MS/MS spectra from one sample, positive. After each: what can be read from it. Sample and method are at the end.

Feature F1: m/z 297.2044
71.049 (43, C4H7O+), 81.070 (32, C6H9+), 99.080 (32, C6H11O+ (loss of C11H18O3)), 107.085 (37, C8H11+ (loss of C9H18O4)), 109.065 (100, C7H9O+ (loss of C10H20O3)), 111.080 (83, C7H11O+ (loss of C10H18O3)), 127.112 (47, C8H15O+ (loss of C9H14O3)), 153.091 (31, C9H13O2+ (loss of C8H16O2)), 155.107 (40, C9H15O2+ (loss of C8H14O2)), 175.112 (32), 229.074 (37), 247.085 (75), 263.164 (35, C16H23O3+ (loss of CH6O)), 279.194 (33, C17H27O3+ (loss of H2O))
ID: Ion formula probably C17H29O4+. It comes off at 3.3 min.

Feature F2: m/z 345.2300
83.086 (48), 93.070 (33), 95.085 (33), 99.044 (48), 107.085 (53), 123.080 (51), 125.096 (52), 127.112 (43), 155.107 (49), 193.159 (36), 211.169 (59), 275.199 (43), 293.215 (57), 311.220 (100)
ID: By mass alone: 107.085 C8H11+, 95.085 C7H11+, 93.070 C7H9+, 83.086 C6H11+. It comes off at 3.3 min.

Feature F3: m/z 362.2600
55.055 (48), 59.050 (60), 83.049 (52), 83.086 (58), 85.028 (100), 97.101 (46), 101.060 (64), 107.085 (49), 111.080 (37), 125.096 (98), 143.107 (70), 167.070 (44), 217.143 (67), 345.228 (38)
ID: By mass alone: 107.085 C8H11+, 97.101 C7H13+, 85.028 C4H5O2+, 83.086 C6H11+, 59.050 C3H7O+, 55.055 C4H7+. It comes off at 3.3 min.

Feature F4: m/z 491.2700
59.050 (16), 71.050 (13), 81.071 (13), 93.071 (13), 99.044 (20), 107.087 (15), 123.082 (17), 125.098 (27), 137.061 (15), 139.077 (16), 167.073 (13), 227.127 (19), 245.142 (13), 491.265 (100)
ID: By mass alone: 93.071 C7H9+, 81.071 C6H9+, 71.050 C4H7O+, 59.050 C3H7O+. It comes off at 3.3 min.

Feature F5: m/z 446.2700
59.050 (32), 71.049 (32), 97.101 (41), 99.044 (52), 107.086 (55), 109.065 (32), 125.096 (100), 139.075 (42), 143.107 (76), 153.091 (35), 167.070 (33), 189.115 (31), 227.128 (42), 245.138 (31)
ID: By mass alone: 107.086 C8H11+, 97.101 C7H13+, 59.050 C3H7O+. It comes off at 3.3 min.

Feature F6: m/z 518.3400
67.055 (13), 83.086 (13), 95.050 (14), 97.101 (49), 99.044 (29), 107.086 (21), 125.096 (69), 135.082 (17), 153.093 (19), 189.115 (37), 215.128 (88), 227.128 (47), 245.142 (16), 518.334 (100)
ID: By mass alone: 107.086 C8H11+, 97.101 C7H13+, 95.050 C6H7O+, 83.086 C6H11+, 67.055 C5H7+. It comes off at 3.3 min.

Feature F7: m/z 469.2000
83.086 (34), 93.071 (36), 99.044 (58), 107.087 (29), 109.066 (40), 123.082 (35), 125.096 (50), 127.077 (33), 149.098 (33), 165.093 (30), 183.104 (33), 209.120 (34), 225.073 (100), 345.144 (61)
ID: By mass alone: 107.087 C8H11+, 93.071 C7H9+, 83.086 C6H11+. It comes off at 3.4 min.

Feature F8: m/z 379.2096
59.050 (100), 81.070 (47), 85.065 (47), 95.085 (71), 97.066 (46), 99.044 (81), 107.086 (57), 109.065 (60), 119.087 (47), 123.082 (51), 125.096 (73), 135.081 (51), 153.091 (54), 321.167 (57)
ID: By mass alone: 107.086 C8H11+, 97.066 C6H9O+, 95.085 C7H11+, 81.070 C6H9+, 59.050 C3H7O+. It comes off at 3.4 min.

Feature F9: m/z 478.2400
59.050 (14, C3H7O+), 83.049 (12, C5H7O+), 85.028 (14, C4H5O2+), 107.085 (11, C8H11+), 123.082 (12), 125.096 (20), 197.060 (13, C13H9O2+), 211.076 (49, C14H11O2+), 225.091 (15, C15H13O2+), 245.138 (10, C12H21O5+), 246.088 (12, C14H14O4+•), 281.153 (100, C19H21O2+ (loss of C6H15NO6)), 282.156 (25), 447.349 (10)
ID: Ion C25H36NO8+, likely [M+NH4]+ of C25H32O8; structure open. It comes off at 3.4 min.

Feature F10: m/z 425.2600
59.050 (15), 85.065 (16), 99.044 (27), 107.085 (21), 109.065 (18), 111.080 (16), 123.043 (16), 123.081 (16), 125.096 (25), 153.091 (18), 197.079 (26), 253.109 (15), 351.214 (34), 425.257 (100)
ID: By mass alone: 107.085 C8H11+, 59.050 C3H7O+. It comes off at 3.4 min.

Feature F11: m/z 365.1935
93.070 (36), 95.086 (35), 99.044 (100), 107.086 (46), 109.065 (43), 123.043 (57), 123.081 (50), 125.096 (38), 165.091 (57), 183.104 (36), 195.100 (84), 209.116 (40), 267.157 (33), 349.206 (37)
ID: By mass alone: 107.086 C8H11+, 95.086 C7H11+, 93.070 C7H9+. It comes off at 3.4 min.

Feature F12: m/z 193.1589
93.070 (17, C7H9+ (loss of C6H12O)), 105.070 (12, C8H9+ (loss of C5H12O)), 107.085 (22, C8H11+ (loss of C5H10O)), 107.960 (21), 109.959 (16), 119.086 (19, C9H11+ (loss of C4H10O)), 133.101 (35, C10H13+ (loss of C3H8O)), 135.117 (100, C10H15+ (loss of C3H6O)), 136.120 (14), 137.096 (8, C9H13O+ (loss of C4H8)), 161.060 (12), 175.148 (42, C13H19+ (loss of H2O)), 176.152 (8), 193.159 (19, precursor)
ID: Ion C13H21O+, likely [M+H]+ of C13H20O; structure open. It comes off at 3.4 min.
Candidates for C13H20O [M+H]+, with the chance of each: Ionone, CC(=O)C=CC1C(C)=CCCC1(C)C (10%); 1-(3-methyl-6-prop-1-en-2-ylcyclohex-2-en-1-yl)propan-2-one, C=C(C)C1CCC(C)=CC1CC(C)=O (5%); pseudoionone, CC(=O)C=CC=C(C)CCC=C(C)C (4%); something else (81%)

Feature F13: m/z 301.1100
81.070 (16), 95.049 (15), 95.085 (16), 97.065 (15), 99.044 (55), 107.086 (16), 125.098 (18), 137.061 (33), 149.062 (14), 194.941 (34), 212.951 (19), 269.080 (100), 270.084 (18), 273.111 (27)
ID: By mass alone: 107.086 C8H11+, 95.085 C7H11+, 81.070 C6H9+. It comes off at 3.4 min.

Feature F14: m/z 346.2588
85.028 (23, C4H5O2+), 95.085 (15, C7H11+), 99.044 (21, C5H7O2+), 99.080 (17, C6H11O+), 107.085 (19, C8H11+), 123.080 (28), 125.096 (100), 127.112 (32, C8H15O+), 155.107 (40, C9H15O2+ (loss of C9H21NO3)), 189.130 (16), 275.200 (28, C18H27O2+ (loss of H9NO3)), 293.210 (51, C18H29O3+ (loss of 2 H2O + NH3)), 311.220 (63, C18H31O4+ (loss of H2O + NH3)), 312.223 (15)
ID: Ion C18H36NO5+, likely [M+NH4]+ of C18H32O5; structure open. It comes off at 3.4 min.

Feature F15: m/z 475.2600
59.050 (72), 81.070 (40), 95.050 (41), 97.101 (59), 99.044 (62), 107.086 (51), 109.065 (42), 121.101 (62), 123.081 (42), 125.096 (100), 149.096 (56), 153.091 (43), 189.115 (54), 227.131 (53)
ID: Candidate ion formulas, none certain: C29H35N2O4+ (96% of fragment height). By mass alone: 107.086 C8H11+, 97.101 C7H13+, 95.050 C6H7O+, 81.070 C6H9+, 59.050 C3H7O+. It comes off at 3.5 min.

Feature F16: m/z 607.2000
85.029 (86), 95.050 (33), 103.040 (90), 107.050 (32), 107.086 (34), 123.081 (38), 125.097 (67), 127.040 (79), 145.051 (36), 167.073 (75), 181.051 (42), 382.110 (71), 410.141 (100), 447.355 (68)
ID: By mass alone: 107.086 C8H11+, 107.050 C7H7O+, 95.050 C6H7O+, 85.029 C4H5O2+. It comes off at 3.5 min.

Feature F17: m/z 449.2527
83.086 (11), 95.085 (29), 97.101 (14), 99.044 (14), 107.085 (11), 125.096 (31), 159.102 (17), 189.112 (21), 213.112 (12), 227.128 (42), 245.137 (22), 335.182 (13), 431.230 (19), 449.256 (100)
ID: Candidate ion formulas, none certain: C25H37O7+ (86% of fragment height). By mass alone: 107.085 C8H11+, 97.101 C7H13+, 95.085 C7H11+, 83.086 C6H11+. It comes off at 3.5 min.

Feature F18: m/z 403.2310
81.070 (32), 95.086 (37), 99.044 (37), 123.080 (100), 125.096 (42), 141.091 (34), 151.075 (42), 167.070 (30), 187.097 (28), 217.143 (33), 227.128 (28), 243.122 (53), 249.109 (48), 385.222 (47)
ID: Mass differences fit H2O to 385.222. By mass alone: 95.086 C7H11+, 81.070 C6H9+. It comes off at 3.5 min.

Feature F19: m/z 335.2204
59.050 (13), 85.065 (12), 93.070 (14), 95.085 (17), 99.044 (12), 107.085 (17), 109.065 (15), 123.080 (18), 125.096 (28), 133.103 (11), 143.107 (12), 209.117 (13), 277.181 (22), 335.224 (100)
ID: Candidate ion formulas, none certain: C20H31O4+ (78% of fragment height). By mass alone: 107.085 C8H11+, 95.085 C7H11+, 93.070 C7H9+, 59.050 C3H7O+. It comes off at 3.5 min.

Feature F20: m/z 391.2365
55.055 (29, C4H7+), 83.086 (100, C6H11+), 97.101 (52, C7H13+), 111.080 (59, C7H11O+), 125.096 (83), 129.091 (33, C7H13O2+), 149.023 (81, C8H5O3+), 175.097 (50, C8H15O4+), 189.112 (52, C9H17O4+), 227.128 (36, C12H19O4+ (loss of C7H16O4)), 231.122 (26, C11H19O5+ (loss of C8H16O3)), 245.138 (70, C12H21O5+ (loss of C7H14O3)), 355.212 (29, C19H31O6+ (loss of 2 H2O)), 373.222 (90, C19H33O7+ (loss of H2O))
ID: Ion formula probably C19H35O8+. It comes off at 3.5 min.

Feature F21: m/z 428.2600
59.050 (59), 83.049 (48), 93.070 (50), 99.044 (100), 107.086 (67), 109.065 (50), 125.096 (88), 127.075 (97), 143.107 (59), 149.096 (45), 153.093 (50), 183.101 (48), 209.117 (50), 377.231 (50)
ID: By mass alone: 107.086 C8H11+, 93.070 C7H9+, 59.050 C3H7O+. It comes off at 3.5 min.

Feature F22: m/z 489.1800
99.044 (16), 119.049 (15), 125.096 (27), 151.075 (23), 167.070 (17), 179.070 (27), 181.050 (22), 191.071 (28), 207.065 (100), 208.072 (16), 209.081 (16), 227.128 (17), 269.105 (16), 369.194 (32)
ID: No confident match or formula. It comes off at 3.5 min.

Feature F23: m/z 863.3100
79.055 (5, C6H7+), 81.034 (17, C5H5O+), 83.050 (6, C5H7O+), 95.050 (6, C6H7O+), 131.087 (6, C10H11+), 137.061 (7), 167.072 (5), 175.036 (34, C8H8NaO3+), 181.051 (7), 205.047 (100, C9H10NaO4+), 206.053 (6), 415.144 (5), 429.157 (7), 674.259 (4)
ID: Ion formula probably C43H52NaO17+. It comes off at 3.5 min.
Candidates for C43H52O17 [M+Na]+, with the chance of each: COc1cc(C(O)C(CO)Oc2c(OC)cc(C(O)C(CO)Oc3c(OC)cc(C4OCC5C(c6cc(OC)c(O)c(OC)c6)OCC45)cc3OC)cc2OC)ccc1O (30%); 5'-Methoxyhedyotisol A, COc1cc(C(O)C(CO)Oc2c(OC)cc(C3OCC4C(c5cc(OC)c(OC(CO)C(O)c6cc(OC)c(O)c(OC)c6)c(OC)c5)OCC34)cc2OC)ccc1O (23%); COc1ccc(C(O)C(CO)Oc2c(OC)cc(C3OCC4C(c5cc(OC)c(OC(CO)C(O)c6cc(OC)c(O)c(OC)c6)c(OC)c5)OCC34)cc2OC)cc1O (4%); something else (43%)

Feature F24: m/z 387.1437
81.070 (96, C6H9+), 93.070 (66, C7H9+), 95.085 (70, C7H11+), 99.044 (86, C5H7O2+), 107.086 (80, C8H11+), 109.101 (68, C8H13+), 111.080 (66, C7H11O+), 121.101 (56), 125.096 (100), 137.060 (85, C8H9O2+), 149.096 (57, C10H13O+), 167.070 (96, C9H11O3+), 209.117 (71, C12H17O3+ (loss of C9H6O4)), 277.215 (96)
ID: Ion formula probably C21H23O7+. This scan alone may not settle the call. It comes off at 3.5 min.

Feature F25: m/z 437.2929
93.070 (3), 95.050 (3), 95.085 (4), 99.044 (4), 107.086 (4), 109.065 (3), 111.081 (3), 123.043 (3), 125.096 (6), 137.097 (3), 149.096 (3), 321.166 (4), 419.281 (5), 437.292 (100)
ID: Candidate ion formulas, none certain: C25H41O6+ (94% of fragment height); C22H45O6S+ (94% of fragment height). Assuming C25H41O6+: fragments: 419.281 C25H39O5+, 149.096 C10H13O+, 137.097 C9H13O+, 123.043 C7H7O2+, 111.081 C7H11O+, 109.065 C7H9O+, 107.086 C8H11+, 99.044 C5H7O2+, 95.085 C7H11+, 95.050 C6H7O+, 93.070 C7H9+. Mass differences fit H2O to 419.281. It comes off at 3.6 min.

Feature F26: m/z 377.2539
55.055 (24, C4H7+), 67.055 (11, C5H7+), 79.054 (19, C6H7+), 81.070 (15, C6H9+), 83.086 (24, C6H11+), 95.085 (13, C7H11+), 97.101 (68, C7H13+), 99.044 (15, C5H7O2+), 107.085 (32, C8H11+), 125.096 (100), 143.107 (29, C8H15O2+), 217.143 (71, C11H21O4+ (loss of C8H16O3)), 359.243 (66, C19H35O6+ (loss of H2O)), 360.247 (19)
ID: Ion formula probably C19H37O7+. It comes off at 3.6 min.

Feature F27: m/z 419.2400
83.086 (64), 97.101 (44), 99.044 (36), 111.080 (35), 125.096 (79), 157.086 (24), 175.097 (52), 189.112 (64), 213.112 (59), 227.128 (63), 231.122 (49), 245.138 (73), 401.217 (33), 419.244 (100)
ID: Candidate ion formulas, none certain: C24H35O6+ (92% of fragment height); C19H35N2O8+ (92% of fragment height). By mass alone: 97.101 C7H13+, 83.086 C6H11+. It comes off at 3.6 min.

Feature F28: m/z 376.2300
59.050 (38, C3H7O+), 71.049 (34, C4H7O+), 81.070 (7, C6H9+), 93.070 (8, C7H9+), 95.085 (9, C7H11+), 99.044 (100, C5H7O2+), 101.060 (13, C5H9O2+), 107.085 (14, C8H11+), 109.065 (7, C7H9O+), 109.101 (9, C8H13+), 123.080 (9), 125.096 (18), 153.091 (8, C9H13O2+), 183.102 (9, C10H15O3+ (loss of C8H19NO4))
ID: Ion C18H34NO7+, likely [M+NH4]+ of C18H30O7; structure open. This scan alone may not settle the call. It comes off at 3.6 min.

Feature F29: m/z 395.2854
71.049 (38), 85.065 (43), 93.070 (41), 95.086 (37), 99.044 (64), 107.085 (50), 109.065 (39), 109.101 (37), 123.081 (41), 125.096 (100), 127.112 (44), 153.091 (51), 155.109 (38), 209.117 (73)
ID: By mass alone: 109.101 C8H13+, 107.085 C8H11+, 95.086 C7H11+, 93.070 C7H9+. It comes off at 3.7 min.

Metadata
Source: Homo sapiens
Acquired on: Q Exactive
Preparation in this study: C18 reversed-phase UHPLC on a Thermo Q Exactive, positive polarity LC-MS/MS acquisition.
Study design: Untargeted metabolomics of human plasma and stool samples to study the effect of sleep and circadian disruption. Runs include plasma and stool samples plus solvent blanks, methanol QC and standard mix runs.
Method: C18 RP-UHPLC, positive mode, Q Exactive
Material: feces
Project: ONR HumanStudy
Tags: Sleep
